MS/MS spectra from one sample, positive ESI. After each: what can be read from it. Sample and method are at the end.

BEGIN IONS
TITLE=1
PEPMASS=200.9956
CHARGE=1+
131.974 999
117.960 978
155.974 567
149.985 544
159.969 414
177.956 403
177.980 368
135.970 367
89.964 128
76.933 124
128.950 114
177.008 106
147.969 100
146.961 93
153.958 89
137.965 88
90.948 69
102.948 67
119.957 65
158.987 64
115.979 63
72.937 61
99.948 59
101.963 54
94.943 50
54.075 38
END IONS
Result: Likely inorganic or metal-containing ion. tR 721 s.

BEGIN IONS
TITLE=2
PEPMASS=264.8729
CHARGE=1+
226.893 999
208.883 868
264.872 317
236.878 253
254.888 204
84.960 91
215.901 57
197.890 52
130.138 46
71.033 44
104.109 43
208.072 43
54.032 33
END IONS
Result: Likely inorganic or metal-containing ion. tR 723 s.

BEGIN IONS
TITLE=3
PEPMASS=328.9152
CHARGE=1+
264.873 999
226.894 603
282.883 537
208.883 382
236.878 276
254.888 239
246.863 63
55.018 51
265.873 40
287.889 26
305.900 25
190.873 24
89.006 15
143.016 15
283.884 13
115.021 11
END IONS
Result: Likely inorganic or metal-containing ion. tR 723 s.

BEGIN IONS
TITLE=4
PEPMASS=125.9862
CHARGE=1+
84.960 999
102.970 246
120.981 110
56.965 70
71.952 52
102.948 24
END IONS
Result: Probably not a sample metabolite as such: calcium adduct ion, CaC3H4NO2+. tR 723 s.

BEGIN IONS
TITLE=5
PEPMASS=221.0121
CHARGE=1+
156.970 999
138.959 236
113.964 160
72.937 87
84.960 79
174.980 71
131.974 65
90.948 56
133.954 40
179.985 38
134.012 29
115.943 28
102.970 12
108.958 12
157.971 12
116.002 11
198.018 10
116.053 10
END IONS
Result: Likely inorganic or metal-containing ion. tR 721 s.

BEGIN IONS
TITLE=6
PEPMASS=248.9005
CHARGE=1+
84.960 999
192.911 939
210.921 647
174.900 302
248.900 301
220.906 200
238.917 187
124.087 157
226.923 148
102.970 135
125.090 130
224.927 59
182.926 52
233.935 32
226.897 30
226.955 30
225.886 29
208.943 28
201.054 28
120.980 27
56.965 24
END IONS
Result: Likely inorganic or metal-containing ion. tR 723 s.

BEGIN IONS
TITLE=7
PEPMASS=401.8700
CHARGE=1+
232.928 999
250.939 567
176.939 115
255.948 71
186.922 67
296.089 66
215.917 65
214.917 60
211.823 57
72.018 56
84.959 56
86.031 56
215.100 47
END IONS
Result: Likely inorganic or metal-containing ion. tR 722 s.

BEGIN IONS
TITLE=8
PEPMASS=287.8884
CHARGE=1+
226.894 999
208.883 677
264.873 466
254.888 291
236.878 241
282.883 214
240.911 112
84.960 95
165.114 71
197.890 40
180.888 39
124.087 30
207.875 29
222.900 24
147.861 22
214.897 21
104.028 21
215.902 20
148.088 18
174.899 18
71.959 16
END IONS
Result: Likely inorganic or metal-containing ion. tR 722 s.

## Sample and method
Source given for the study: Homo sapiens
Mass spectrometer: Q Exactive
Method: C18 positive mode Q Exactive
Data set: ONR Primary - Human-Plasma
